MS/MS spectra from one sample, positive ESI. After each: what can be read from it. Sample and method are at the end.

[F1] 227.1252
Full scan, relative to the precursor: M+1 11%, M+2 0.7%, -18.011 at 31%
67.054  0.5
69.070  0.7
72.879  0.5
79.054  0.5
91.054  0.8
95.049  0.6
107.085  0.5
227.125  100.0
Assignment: Ion formula probably C10H20NaO4+. This ion alone may not settle the call. tR 278 s. CE 60.
Peak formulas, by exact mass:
- 227.125 C10H20NaO4+ precursor
- 107.085 C8H11+
- 95.049 C6H7O+
- 91.054 C7H7+
- 79.054 C6H7+
- 69.070 C5H9+
- 67.054 C5H7+

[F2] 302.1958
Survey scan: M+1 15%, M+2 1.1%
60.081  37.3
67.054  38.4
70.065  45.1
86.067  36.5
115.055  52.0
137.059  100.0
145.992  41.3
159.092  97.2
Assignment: Ion formula probably C15H28NO5+. A better scan would help confirm this. tR 280 s. CE 60.

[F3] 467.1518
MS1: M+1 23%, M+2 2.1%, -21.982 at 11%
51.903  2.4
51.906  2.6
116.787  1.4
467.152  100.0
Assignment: Composition C20H28NaO11+; not identified further. A better scan would help confirm this. tR 282 s. CE 60.

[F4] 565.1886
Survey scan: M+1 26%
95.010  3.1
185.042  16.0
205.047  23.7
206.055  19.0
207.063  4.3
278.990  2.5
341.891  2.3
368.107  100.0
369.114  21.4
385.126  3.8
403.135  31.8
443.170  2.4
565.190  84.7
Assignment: C25H34NaO13+; most likely C25H34O13 as [M+Na]+. No structure assigned. tR 283 s. CE 60.
Peak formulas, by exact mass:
- 565.190 C25H34NaO13+ precursor
- 403.135 C19H24NaO8+
- 368.107 C15H21NaO9+•
- 207.063 C9H12NaO4+
- 206.055 C9H11NaO4+•
- 205.047 C9H10NaO4+
- 185.042 C6H10NaO5+
Ranked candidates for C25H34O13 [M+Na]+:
- COc1cc(C(O)C(CO)Oc2c(O)cc(CCCO)cc2OC2OC(CO)C(O)C(O)C2O)ccc1O (0.13)
- none of these (0.87)

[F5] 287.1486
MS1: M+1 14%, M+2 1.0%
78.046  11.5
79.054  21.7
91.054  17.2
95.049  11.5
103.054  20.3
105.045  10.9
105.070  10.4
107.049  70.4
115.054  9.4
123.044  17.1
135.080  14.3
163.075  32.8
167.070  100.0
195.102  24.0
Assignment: Tentatively COc1cc(CCCO)cc(OC)c1OC(CO)CO or a related isomer (C14H22O6, [M+H]+). tR 285 s. CE 60.
Peak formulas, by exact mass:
- 195.102 C11H15O3+ (C3H8O3 lost)
- 167.070 C9H11O3+
- 135.080 C9H11O+
- 123.044 C7H7O2+
- 115.054 C9H7+
- 107.049 C7H7O+
- 105.070 C8H9+
- 103.054 C8H7+
- 95.049 C6H7O+
- 91.054 C7H7+
- 79.054 C6H7+
- 78.046 C6H6+•
Ranked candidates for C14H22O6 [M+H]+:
- COc1cc(CCCO)cc(OC)c1OC(CO)CO (0.37)
- none of these (0.63)

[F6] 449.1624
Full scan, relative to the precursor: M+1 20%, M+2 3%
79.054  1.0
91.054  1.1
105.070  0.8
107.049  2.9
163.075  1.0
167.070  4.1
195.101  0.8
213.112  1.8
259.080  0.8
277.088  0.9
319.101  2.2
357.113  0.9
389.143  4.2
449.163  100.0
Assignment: C17H30NaO12+; most likely C17H30O12 as [M+Na]+. No structure assigned. tR 286 s. CE 60.
Peak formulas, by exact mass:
- 449.163 C17H30NaO12+ precursor
- 389.143 C17H25O10+ (H5NaO2 lost)
- 259.080 C11H15O7+
- 213.112 C11H17O4+
- 195.101 C11H15O3+
- 167.070 C9H11O3+
- 163.075 C10H11O2+
- 107.049 C7H7O+
- 105.070 C8H9+
- 91.054 C7H7+
- 79.054 C6H7+

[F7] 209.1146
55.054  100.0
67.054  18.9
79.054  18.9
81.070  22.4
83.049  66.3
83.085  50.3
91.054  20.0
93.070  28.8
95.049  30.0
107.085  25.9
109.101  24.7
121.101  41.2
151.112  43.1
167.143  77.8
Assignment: C10H18NaO3+; most likely C10H18O3 as [M+Na]+. No structure assigned. The spectrum may be mixed. tR 288 s. CE 60.
Peak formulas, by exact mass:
- 151.112 C10H15O+ (H3NaO2 lost)
- 121.101 C9H13+ (CH5NaO3 lost)
- 109.101 C8H13+
- 107.085 C8H11+
- 95.049 C6H7O+
- 93.070 C7H9+
- 91.054 C7H7+
- 83.085 C6H11+
- 83.049 C5H7O+
- 81.070 C6H9+
- 79.054 C6H7+
- 67.054 C5H7+
- 55.054 C4H7+

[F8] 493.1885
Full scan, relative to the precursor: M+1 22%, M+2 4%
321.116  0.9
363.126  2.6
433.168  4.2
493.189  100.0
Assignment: C19H34NaO13+; most likely C19H34O13 as [M+Na]+. No structure assigned. tR 289 s. CE 60.
Peak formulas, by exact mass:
- 493.189 C19H34NaO13+ precursor
- 433.168 C17H30NaO11+ (C2H4O2 lost)
- 363.126 C13H24NaO10+
- 321.116 C11H22NaO9+

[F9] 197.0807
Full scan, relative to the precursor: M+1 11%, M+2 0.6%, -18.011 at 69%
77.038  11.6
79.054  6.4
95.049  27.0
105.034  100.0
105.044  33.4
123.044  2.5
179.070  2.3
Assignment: Tentatively 2,3-dihydroxypropyl benzoate, O=C(OCC(O)CO)c1ccccc1 (C10H12O4, [M+H]+). Likely class: Benzene and substituted derivatives. tR 289 s. CE 60.
Peak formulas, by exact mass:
- 105.034 C7H5O+ (C3H8O3 lost)
- 95.049 C6H7O+
- 79.054 C6H7+
- 77.038 C6H5+
Ranked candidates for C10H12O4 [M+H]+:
- 2,3-dihydroxypropyl benzoate, O=C(OCC(O)CO)c1ccccc1 (0.54)
- none of these (0.46)

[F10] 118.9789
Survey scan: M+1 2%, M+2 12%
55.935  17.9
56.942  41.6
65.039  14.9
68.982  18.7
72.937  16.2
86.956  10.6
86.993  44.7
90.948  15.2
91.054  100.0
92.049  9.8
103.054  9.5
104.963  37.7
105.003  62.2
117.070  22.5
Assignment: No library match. No confident formula. Precursor loses C2H4 to 90.948, C2H6O to 72.937. tR 291 s. CE 60.

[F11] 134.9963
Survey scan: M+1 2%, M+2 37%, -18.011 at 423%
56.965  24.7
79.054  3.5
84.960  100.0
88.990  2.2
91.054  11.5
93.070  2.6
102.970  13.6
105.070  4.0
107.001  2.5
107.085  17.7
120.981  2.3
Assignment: Probably not a sample metabolite as such: calcium adduct ion, CaC2H7O4+. tR 292 s. CE 60.

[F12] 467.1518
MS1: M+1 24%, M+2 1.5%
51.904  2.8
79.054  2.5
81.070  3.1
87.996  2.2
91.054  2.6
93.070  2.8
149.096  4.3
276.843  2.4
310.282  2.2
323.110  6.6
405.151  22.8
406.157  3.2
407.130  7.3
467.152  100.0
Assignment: Ion formula probably C20H28NaO11+. tR 294 s. CE 60.
Peak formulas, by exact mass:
- 467.152 C20H28NaO11+ precursor
- 407.130 C18H24NaO9+ (C2H4O2 lost)
- 405.151 C19H26NaO8+ (CH2O3 lost)
- 323.110 C14H20NaO7+
- 149.096 C10H13O+
- 93.070 C7H9+
- 91.054 C7H7+
- 81.070 C6H9+
- 79.054 C6H7+

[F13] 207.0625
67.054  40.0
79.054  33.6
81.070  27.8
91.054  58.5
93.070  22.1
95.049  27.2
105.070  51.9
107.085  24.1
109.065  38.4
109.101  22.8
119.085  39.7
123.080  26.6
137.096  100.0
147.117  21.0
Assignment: C9H12NaO4+; most likely C9H12O4 as [M+Na]+. No structure assigned. Likely class: Phenols. This ion alone may not settle the call. The spectrum may be mixed. tR 294 s. CE 60.
Peak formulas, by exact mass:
- 123.080 C8H11O+ (CHNaO3 lost)
- 109.065 C7H9O+ (C2H3NaO3 lost)
- 105.070 C8H9+
- 95.049 C6H7O+
- 93.070 C7H9+
- 91.054 C7H7+
- 81.070 C6H9+
- 79.054 C6H7+
- 67.054 C5H7+

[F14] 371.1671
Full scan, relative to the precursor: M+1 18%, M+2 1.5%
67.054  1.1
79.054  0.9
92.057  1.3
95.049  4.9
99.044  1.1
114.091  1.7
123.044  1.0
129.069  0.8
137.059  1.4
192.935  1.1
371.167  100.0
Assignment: Composition C16H28NaO8+; not identified further. A better scan would help confirm this. tR 297 s. CE 60.
Peak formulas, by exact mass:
- 371.167 C16H28NaO8+ precursor
- 137.059 C8H9O2+
- 129.069 C10H9+
- 123.044 C7H7O2+
- 99.044 C5H7O2+
- 95.049 C6H7O+
- 79.054 C6H7+
- 67.054 C5H7+

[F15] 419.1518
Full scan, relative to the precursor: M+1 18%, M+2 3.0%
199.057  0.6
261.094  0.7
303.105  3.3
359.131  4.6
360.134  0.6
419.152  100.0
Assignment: C16H28NaO11+; most likely C16H28O11 as [M+Na]+. No structure assigned. tR 298 s. CE 60.
Peak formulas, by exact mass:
- 419.152 C16H28NaO11+ precursor
- 359.131 C14H24NaO9+ (C2H4O2 lost)
- 303.105 C11H20NaO8+
- 261.094 C9H18NaO7+
- 199.057 C7H12NaO5+

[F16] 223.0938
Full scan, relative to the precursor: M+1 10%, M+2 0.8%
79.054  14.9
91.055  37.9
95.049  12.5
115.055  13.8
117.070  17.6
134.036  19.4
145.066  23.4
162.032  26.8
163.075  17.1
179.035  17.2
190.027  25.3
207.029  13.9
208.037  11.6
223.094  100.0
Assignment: C10H16NaO4+; most likely C10H16O4 as [M+Na]+. No structure assigned. tR 298 s. CE 60.
Peak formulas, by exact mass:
- 223.094 C10H16NaO4+ precursor
- 163.075 C10H11O2+ (H5NaO2 lost)
- 117.070 C9H9+
- 115.055 C9H7+
- 95.049 C6H7O+
- 91.055 C7H7+
- 79.054 C6H7+

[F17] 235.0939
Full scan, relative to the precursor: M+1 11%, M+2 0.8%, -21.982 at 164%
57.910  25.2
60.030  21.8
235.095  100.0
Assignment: Composition C11H16NaO4+; not identified further. This ion alone may not settle the call. tR 298 s. CE 60.

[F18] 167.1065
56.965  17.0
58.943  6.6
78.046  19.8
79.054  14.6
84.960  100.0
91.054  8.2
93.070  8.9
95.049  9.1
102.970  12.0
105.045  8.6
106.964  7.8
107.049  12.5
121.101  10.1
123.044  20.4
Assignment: Ion formula probably C10H15O2+. Much of the strong signal is not assigned to this ion. The spectrum may be mixed. tR 299 s. CE 60.

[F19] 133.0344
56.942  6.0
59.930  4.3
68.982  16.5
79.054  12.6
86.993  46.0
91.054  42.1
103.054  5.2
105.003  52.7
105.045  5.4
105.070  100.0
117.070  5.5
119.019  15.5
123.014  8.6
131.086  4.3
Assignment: Probably not a sample metabolite as such: magnesium adduct ion, MgC3H9O4+. A better scan would help confirm this. The spectrum may be mixed. tR 300 s. CE 60.

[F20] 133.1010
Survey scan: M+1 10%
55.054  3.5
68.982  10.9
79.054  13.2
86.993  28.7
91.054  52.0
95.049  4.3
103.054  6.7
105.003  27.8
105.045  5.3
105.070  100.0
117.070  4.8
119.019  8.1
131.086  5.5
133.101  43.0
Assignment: Composition C10H13+; not identified further. A better scan would help confirm this. tR 301 s. CE 60.
Peak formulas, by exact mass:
- 133.101 C10H13+ precursor
- 117.070 C9H9+ (CH4 lost)
- 105.070 C8H9+ (C2H4 lost)
- 103.054 C8H7+ (C2H6 lost)
- 91.054 C7H7+ (C3H6 lost)
- 79.054 C6H7+ (C4H6 lost)

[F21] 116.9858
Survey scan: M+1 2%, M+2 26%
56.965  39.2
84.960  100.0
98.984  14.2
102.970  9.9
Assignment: Likely inorganic or metal-containing ion. tR 301 s. CE 60.

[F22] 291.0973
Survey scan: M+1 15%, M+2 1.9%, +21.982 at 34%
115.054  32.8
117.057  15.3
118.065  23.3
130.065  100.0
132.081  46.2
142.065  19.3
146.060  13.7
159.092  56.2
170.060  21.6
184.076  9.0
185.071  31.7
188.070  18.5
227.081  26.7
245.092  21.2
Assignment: Likely Malonyltryptophan, O=C(O)CC(=O)NC(Cc1c[nH]c2ccccc12)C(=O)O or a close isomer (C14H14N2O5, [M+H]+). Likely class: Carboxylic acids and derivatives. tR 303 s. CE 60.
Peak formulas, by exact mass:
- 245.092 C13H13N2O3+ (CH2O2 lost)
- 227.081 C13H11N2O2+ (CH2O2 + H2O lost)
- 188.070 C11H10NO2+
- 185.071 C11H9N2O+
- 184.076 C12H10NO+
- 170.060 C11H8NO+
- 159.092 C10H11N2+
- 146.060 C9H8NO+
- 142.065 C10H8N+
- 132.081 C9H10N+
- 130.065 C9H8N+
- 118.065 C8H8N+
- 117.057 C8H7N+•
- 115.054 C9H7+
Ranked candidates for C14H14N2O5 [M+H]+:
- Malonyltryptophan, O=C(O)CC(=O)NC(Cc1c[nH]c2ccccc12)C(=O)O (0.24)
- none of these (0.76)

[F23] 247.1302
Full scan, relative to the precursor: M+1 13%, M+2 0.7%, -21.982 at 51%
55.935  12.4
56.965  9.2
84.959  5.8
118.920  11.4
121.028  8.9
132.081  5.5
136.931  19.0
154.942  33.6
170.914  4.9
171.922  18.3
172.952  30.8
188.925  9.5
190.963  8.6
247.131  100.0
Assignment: Composition C13H20NaO3+; not identified further. This ion alone may not settle the call. Much of the strong signal is not assigned to this ion. tR 304 s. CE 60.

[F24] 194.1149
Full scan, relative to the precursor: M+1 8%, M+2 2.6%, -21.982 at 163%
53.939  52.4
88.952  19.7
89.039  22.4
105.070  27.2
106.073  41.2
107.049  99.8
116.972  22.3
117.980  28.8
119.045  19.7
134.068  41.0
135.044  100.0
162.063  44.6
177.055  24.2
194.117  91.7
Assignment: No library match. No confident formula. tR 306 s. CE 60.

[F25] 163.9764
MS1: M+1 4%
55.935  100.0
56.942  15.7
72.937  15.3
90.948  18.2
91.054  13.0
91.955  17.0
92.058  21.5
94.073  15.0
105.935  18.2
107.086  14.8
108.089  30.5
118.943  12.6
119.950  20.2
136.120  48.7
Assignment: Probably not a sample metabolite as such: iron adduct ion, FeC3H8O4+. tR 307 s. CE 60.

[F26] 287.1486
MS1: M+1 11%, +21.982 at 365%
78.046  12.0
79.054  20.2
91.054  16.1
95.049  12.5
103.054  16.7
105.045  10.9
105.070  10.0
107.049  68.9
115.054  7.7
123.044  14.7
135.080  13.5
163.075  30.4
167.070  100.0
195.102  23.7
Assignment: Tentatively COc1cc(CCCO)cc(OC)c1OC(CO)CO or a related isomer (C14H22O6, [M+H]+). tR 307 s. CE 60.
Peak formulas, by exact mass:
- 195.102 C11H15O3+ (C3H8O3 lost)
- 167.070 C9H11O3+
- 135.080 C9H11O+
- 123.044 C7H7O2+
- 115.054 C9H7+
- 107.049 C7H7O+
- 105.070 C8H9+
- 103.054 C8H7+
- 95.049 C6H7O+
- 91.054 C7H7+
- 79.054 C6H7+
- 78.046 C6H6+•
Ranked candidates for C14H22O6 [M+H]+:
- COc1cc(CCCO)cc(OC)c1OC(CO)CO (0.37)
- none of these (0.63)

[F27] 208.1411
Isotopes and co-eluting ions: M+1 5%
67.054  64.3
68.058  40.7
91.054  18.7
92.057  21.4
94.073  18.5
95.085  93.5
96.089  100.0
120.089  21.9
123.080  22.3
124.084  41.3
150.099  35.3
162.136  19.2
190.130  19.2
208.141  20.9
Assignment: Composition C13H19O2+; not identified further. What was isolated is the M+1 isotope of that ion. tR 308 s. CE 60.

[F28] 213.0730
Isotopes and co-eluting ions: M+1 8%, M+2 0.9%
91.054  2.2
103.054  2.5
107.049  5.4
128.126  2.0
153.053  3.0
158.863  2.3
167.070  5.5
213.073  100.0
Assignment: C8H14NaO5+; most likely C8H14O5 as [M+Na]+. No structure assigned. This ion alone may not settle the call. tR 308 s. CE 60.
Peak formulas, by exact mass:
- 213.073 C8H14NaO5+ precursor
- 153.053 C6H10NaO3+ (C2H4O2 lost)
- 107.049 C7H7O+
- 103.054 C8H7+
- 91.054 C7H7+

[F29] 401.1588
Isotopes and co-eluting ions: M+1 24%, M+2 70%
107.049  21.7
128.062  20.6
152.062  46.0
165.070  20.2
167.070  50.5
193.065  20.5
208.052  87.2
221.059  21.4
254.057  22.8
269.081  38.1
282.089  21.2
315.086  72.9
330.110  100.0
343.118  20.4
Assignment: Likely syringaresinol, COc1cc(C2OCC3C(c4cc(OC)c(O)c(OC)c4)OCC23)cc(OC)c1O or a close isomer (C22H26O8, [M+H-H2O]+). tR 310 s. CE 60.
Peak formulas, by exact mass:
- 343.118 C19H19O6+ (C3H6O lost)
- 330.110 C18H18O6+•
- 315.086 C17H15O6+ (C5H10O lost)
- 282.089 C17H14O4+•
- 269.081 C16H13O4+
- 254.057 C15H10O4+•
- 221.059 C15H9O2+
- 208.052 C14H8O2+•
- 193.065 C14H9O+
- 167.070 C9H11O3+
- 165.070 C13H9+
- 152.062 C12H8+•
- 128.062 C10H8+•
- 107.049 C7H7O+
Ranked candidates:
- syringaresinol, COc1cc(C2OCC3C(c4cc(OC)c(O)c(OC)c4)OCC23)cc(OC)c1O as [M+H-H2O]+ (0.29)
- COc1cc(-c2oc(-c3cc(OC)c(O)c(OC)c3)c(C)c2C)cc(OC)c1O as [M+H]+ (0.04)
- none of these (0.67)

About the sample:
Source: Quercus ilex
Mass spectrometer: Thermo Q Exactive Orbitrap
Study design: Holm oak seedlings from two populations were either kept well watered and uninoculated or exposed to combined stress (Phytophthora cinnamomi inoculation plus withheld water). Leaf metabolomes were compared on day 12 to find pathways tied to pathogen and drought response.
Time: day 12
Treatment: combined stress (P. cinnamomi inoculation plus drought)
Method: positive mode
Material: leaf
Run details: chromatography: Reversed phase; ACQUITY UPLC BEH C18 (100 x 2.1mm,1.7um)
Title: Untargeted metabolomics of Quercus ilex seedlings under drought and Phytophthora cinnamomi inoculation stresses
